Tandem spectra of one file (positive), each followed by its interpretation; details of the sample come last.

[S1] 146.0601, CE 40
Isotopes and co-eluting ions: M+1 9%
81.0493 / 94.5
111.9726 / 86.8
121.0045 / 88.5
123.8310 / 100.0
Ion formula probably C9H8NO+. Possibly formed in the source. Much of the strong signal is not assigned to this ion. RT = 5.2 min

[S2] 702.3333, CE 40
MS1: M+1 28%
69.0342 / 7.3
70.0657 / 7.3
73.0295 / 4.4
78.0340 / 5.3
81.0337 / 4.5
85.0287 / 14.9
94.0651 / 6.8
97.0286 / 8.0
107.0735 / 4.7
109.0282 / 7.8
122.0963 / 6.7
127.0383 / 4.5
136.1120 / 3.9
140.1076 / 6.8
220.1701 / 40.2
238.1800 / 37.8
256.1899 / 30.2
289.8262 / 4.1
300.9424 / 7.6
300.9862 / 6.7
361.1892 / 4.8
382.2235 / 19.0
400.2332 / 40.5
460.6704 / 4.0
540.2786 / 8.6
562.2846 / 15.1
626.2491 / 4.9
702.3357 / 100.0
Low-mass fragments fit 140.1076 C8H14NO+, 136.1120 C9H14N+, 122.0963 C8H12N+, 97.0286 C5H5O2+, 94.0651 C6H8N+, 85.0287 C4H5O2+, 81.0337 C5H5O+, 78.0340 C5H4N+, 70.0657 C4H8N+, 69.0342 C4H5O+. Commonly read as 70.0657 (proline immonium), though other structures fit. No formula scored well. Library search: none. RT = 5.2 min

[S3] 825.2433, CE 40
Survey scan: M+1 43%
162.0287 / 2.7 C7H7NaO3+•
177.0555 / 4.4 C10H9O3+
185.0421 / 3.9 C6H10NaO5+
203.0534 / 3.1 C6H12NaO6+
216.0405 / 2.6 C10H9NaO4+•
300.9495 / 4.8
300.9895 / 3.9 C3H9O16+
317.1002 / 5.1 C15H18NaO6+
422.3840 / 2.3
523.1432 / 3.2 C22H28NaO13+
539.1404 / 3.9
541.1545 / 9.6
575.9703 / 2.3
825.2418 / 100.0 precursor
Ion formula probably C35H46NaO21+. RT = 5.2 min

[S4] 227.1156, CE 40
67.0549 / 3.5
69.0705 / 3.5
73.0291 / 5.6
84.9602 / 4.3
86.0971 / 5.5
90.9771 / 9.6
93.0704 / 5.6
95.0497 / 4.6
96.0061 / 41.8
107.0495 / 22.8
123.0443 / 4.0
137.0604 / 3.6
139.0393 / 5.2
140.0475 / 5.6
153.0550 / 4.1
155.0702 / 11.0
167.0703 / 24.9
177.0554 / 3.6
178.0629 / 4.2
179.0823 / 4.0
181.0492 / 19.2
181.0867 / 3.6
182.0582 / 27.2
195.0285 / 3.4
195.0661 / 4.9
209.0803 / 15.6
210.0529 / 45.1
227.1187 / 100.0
Composition C12H16N2NaO+; not identified further. Another ion of the same compound would help confirm this. The spectrum may be mixed. RT = 5.2 min

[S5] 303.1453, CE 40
69.0341 / 2.4
85.0286 / 2.5
86.0967 / 3.8 C5H12N+
107.0493 / 2.1
110.0717 / 6.4 C5H8N3+ loss of C10H11NO3
117.0337 / 10.6 C8H5O+ loss of C7H14N4O2
126.0898 / 2.8
127.0979 / 36.6 C5H11N4+ loss of C10H8O3
140.0705 / 2.2
141.0522 / 17.7
145.0284 / 47.7 C9H5O2+ loss of C6H14N4O
149.0593 / 7.0 C9H9O2+ loss of C6H10N4O
161.0821 / 2.9 C8H9N4+ loss of C7H10O3
177.0548 / 69.1 C10H9O3+ loss of C5H10N4
185.0418 / 9.4
203.0531 / 13.5
215.9714 / 4.9
227.0819 / 5.7 C13H11N2O2+ loss of C2H8N2O
243.1134 / 9.7 C14H15N2O2+ loss of CH4N2O
244.0966 / 2.8
258.1333 / 5.1
285.1336 / 16.0
286.1315 / 6.6
303.1413 / 100.0
Likely formula C15H18N4O3 ([M+H]+, ion C15H19N4O3+). The spectrum may be mixed. RT = 5.2 min

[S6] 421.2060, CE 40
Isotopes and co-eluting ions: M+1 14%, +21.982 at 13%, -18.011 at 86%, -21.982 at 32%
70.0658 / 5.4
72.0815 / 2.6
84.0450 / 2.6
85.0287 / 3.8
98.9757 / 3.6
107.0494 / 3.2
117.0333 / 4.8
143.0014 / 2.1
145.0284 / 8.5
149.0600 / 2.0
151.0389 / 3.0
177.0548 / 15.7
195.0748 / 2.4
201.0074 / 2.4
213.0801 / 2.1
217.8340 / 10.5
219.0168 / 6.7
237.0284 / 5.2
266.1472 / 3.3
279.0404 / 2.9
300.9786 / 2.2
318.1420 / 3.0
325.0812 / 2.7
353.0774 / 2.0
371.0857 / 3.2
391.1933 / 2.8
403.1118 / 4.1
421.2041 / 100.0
Low-mass fragments fit 107.0494 C7H7O+, 85.0287 C4H5O2+, 84.0450 C4H6NO+, 72.0815 C4H10N+, 70.0658 C4H8N+. Commonly read as 84.0450 (glutamate or glutamine fragment), 70.0658 (proline immonium), though other structures fit. No formula scored well. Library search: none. RT = 5.2 min

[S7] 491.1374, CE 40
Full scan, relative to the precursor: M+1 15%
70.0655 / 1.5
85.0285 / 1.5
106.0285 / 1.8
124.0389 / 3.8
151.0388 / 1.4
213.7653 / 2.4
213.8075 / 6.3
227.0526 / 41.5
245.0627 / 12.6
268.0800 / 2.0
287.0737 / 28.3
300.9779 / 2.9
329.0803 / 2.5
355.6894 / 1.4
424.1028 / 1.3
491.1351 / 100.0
Ranked ion formulas (unconfirmed): C23H22F3N4O3S+, score 0.16. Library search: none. RT = 5.2 min

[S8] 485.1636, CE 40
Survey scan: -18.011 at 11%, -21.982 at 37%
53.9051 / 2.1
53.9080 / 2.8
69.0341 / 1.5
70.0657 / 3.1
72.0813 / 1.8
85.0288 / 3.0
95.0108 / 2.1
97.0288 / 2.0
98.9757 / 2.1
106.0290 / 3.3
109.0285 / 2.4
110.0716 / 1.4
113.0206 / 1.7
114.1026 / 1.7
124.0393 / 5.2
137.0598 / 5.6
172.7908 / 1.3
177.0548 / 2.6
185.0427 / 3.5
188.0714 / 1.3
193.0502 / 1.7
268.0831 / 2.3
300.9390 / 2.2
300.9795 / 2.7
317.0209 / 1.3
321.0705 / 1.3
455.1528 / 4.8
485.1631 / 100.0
Neutral losses: CH2O to 455.1528. Low-mass fragments fit 114.1026 C5H12N3+, 110.0716 C5H8N3+, 109.0285 C6H5O2+, 97.0288 C5H5O2+, 85.0288 C4H5O2+, 72.0813 C4H10N+, 70.0657 C4H8N+, 69.0341 C4H5O+. Commonly read as 110.0716 (histidine immonium), 70.0657 (proline immonium), though other structures fit. No formula scored well. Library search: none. RT = 5.2 min

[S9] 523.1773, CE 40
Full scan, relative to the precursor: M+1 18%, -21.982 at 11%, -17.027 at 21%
70.0660 / 3.2
80.0500 / 6.6 C5H6N+
84.0814 / 4.7 C5H10N+
85.0290 / 9.1 C4H5O2+
97.0287 / 3.1
112.1125 / 3.8
127.0391 / 4.8 C6H7O3+
136.0394 / 7.7 C7H6NO2+
145.0493 / 4.4 C6H9O4+
151.0397 / 3.3
155.1182 / 3.3
164.0343 / 100.0 C8H6NO3+
181.0509 / 3.5
182.0448 / 48.4 C8H8NO4+
191.0706 / 3.8
300.9703 / 13.0
Likely DIBOA + O-Hex-Hex, O=C1C(OC2OC(CO)C(OC3OC(CO)C(O)C(O)C3O)C(O)C2O)Oc2ccccc2N1O or a close isomer (C20H27NO14, [M+NH4]+). Class: Benzoxazines. RT = 5.2 min.
Structure candidates for C20H27NO14 [M+NH4]+, most likely first: DIBOA + O-Hex-Hex, O=C1C(OC2OC(CO)C(OC3OC(CO)C(O)C(O)C3O)C(O)C2O)Oc2ccccc2N1O, p=36% | O=C1C(OC2OC(COC3OC(CO)C(O)C(O)C3O)C(O)C(O)C2O)Oc2ccccc2N1O (in silico), p=3% | something else, p=61%

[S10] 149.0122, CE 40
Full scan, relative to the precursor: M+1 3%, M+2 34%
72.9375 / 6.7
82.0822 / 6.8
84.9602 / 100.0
Probably not a sample metabolite as such: calcium adduct ion, CaC3H9O4+. This scan alone may not settle the call. RT = 5.2 min

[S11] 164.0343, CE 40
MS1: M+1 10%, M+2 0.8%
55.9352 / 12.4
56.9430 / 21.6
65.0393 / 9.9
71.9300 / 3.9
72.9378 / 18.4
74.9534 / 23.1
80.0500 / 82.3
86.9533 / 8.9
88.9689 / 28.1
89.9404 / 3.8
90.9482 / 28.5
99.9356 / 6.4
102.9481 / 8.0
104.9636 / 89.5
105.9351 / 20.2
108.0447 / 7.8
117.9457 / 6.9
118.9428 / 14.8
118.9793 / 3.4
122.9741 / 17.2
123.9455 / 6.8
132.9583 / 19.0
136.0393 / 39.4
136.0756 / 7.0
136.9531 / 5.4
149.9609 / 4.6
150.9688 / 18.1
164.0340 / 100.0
Ion formula probably C8H6NO3+. Much of the strong signal is not assigned to this ion. RT = 5.2 min

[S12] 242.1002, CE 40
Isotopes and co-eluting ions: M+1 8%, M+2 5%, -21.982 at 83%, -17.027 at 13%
55.9350 / 1.3
83.0610 / 3.6
84.0446 / 1.6 C4H6NO+ loss of C5H11NaO4
86.0968 / 1.8 C5H12N+ loss of C4H5NaO5
87.0446 / 1.7 C4H7O2+ loss of C5H10NNaO3
112.0370 / 4.1 C3H7NNaO2+ loss of C6H10O3
132.1017 / 1.2 C6H14NO2+ loss of C3H3NaO3
137.0593 / 1.0 C8H9O2+ loss of CH8NNaO3
140.0469 / 3.7
151.0387 / 1.3 C8H7O3+ loss of CH10NNaO2
153.0522 / 3.2 C6H10NaO3+ loss of C3H7NO2
155.0337 / 1.2 C7H7O4+ loss of C2H10NNaO
155.0705 / 4.3 C8H11O3+ loss of CH6NNaO2
156.0809 / 3.6
165.0551 / 0.8 C9H9O3+ loss of H8NNaO2
181.0495 / 3.6
183.0291 / 1.3
183.9125 / 3.0
193.0498 / 1.4
195.0652 / 0.8
197.1288 / 1.2
201.9225 / 1.4
207.0654 / 1.1
220.9314 / 1.2
224.0896 / 4.6 C9H15NNaO4+ loss of H2O
225.0738 / 1.0 C9H14NaO5+ loss of NH3
227.9383 / 1.4
242.0994 / 100.0 precursor
Ion formula probably C9H17NNaO5+. RT = 5.2 min.
Structure candidates for C9H17NO5 [M+Na]+, most likely first: pantothenic acid, CC(C)(CO)C(O)C(=O)NCCC(=O)O, p=35% | something else, p=65%

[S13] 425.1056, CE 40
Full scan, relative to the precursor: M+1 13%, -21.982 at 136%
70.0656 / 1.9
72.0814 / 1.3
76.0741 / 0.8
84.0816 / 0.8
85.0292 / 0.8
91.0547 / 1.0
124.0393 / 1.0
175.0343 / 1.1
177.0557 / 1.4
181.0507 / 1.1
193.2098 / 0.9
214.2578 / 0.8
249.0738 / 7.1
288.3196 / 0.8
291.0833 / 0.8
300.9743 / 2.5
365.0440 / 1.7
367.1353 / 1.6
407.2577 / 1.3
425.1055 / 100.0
Neutral losses: C6H8O6 to 249.0738. Low-mass fragments fit 91.0547 C7H7+, 85.0292 C4H5O2+, 84.0816 C5H10N+, 72.0814 C4H10N+, 70.0656 C4H8N+. Commonly read as 70.0656 (proline immonium), though other structures fit. No formula scored well. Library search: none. RT = 5.2 min

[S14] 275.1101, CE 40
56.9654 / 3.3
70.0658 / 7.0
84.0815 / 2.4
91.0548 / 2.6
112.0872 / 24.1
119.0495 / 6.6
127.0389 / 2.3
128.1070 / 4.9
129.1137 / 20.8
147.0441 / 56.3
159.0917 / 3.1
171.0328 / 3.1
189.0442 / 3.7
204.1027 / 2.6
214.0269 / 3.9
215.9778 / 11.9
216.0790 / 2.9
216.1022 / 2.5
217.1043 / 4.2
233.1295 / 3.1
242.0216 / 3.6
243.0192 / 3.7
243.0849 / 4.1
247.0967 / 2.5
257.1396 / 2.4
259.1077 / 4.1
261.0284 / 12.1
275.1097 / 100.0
Low-mass fragments fit 129.1137 C5H13N4+, 112.0872 C5H10N3+, 70.0658 C4H8N+. No formula scored well. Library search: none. The spectrum may be mixed. RT = 5.2 min

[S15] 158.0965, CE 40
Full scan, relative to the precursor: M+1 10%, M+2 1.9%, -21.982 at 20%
130.0653 / 1.3 C9H8N+ loss of C2H4
132.0807 / 0.5 C9H10N+ loss of C2H2
143.0728 / 1.1 C10H9N+•
158.0962 / 100.0 precursor
Composition C11H12N+; not identified further. RT = 5.2 min.
Structure candidates for C11H12N [M]+, most likely first: 1-ethylquinolin-1-ium, CC[n+]1cccc2ccccc21, p=30% | something else, p=70%

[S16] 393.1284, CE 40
58.0660 / 4.1 C3H8N+
70.0659 / 2.4
72.0814 / 3.0 C4H10N+
84.0449 / 3.1 C4H6NO+
84.0814 / 17.5 C5H10N+
85.0289 / 2.0
98.0966 / 3.8 C6H12N+
100.0764 / 4.4 C5H10NO+
112.1124 / 46.2 C7H14N+
126.0010 / 2.6
129.1388 / 42.1 C7H17N2+
144.0114 / 13.9
151.0752 / 2.8 C9H11O2+
155.1180 / 11.4 C8H15N2O+
163.0755 / 8.3 C10H11O2+
169.1337 / 4.3 C9H17N2O+
191.0705 / 66.0 C11H11O3+
200.0388 / 4.9
204.0636 / 11.3 C9H11NNaO3+ loss of C7H11NO5
212.0536 / 2.3
214.1918 / 2.5
218.0481 / 11.3
231.0659 / 2.4
248.0967 / 2.5
248.1280 / 26.4 C14H18NO3+ loss of C2H4NNaO5
319.2021 / 22.3
333.1068 / 4.5 C14H18N2NaO6+ loss of C2H4O2
393.1261 / 100.0 precursor
Ion formula probably C16H22N2NaO8+. Another ion of the same compound would help confirm this. The spectrum may be mixed. RT = 5.2 min

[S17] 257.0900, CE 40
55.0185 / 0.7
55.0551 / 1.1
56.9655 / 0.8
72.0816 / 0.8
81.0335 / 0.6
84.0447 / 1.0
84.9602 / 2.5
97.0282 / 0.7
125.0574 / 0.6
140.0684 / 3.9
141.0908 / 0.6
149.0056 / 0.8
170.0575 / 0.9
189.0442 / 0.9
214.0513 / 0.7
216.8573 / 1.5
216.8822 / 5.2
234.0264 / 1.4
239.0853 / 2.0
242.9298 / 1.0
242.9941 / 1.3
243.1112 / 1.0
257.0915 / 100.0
Composition C12H14N2NaO3+; not identified further. Another ion of the same compound would help confirm this. The spectrum may be mixed. RT = 5.2 min

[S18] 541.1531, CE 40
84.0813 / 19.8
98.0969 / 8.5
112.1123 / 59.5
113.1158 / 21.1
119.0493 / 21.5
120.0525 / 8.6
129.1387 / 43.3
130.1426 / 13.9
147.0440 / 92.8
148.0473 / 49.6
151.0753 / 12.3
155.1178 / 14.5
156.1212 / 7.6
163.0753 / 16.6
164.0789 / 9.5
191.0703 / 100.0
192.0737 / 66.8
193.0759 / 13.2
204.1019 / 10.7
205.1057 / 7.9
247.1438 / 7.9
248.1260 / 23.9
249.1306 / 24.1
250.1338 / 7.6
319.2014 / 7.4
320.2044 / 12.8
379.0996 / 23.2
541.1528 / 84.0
Low-mass fragments fit 129.1387 C7H17N2+, 112.1123 C7H14N+, 98.0969 C6H12N+, 84.0813 C5H10N+. Commonly read as 84.0813 (lysine or pipecolate immonium), though other structures fit. No formula scored well. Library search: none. The spectrum may be mixed. RT = 5.2 min

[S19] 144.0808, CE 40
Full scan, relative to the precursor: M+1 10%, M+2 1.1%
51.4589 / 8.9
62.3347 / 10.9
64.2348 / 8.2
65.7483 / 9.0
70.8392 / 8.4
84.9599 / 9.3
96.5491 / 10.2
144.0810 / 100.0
Composition C10H10N+; not identified further. Possibly formed in the source. RT = 5.2 min

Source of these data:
Organism: Triticum aestivum
Mass spectrometer: Thermo Q Exactive HF-X Orbitrap
Strain: Zhengmai 7698
Method: positive polarity, C18
Material: grain
Extract: 80% methanol
This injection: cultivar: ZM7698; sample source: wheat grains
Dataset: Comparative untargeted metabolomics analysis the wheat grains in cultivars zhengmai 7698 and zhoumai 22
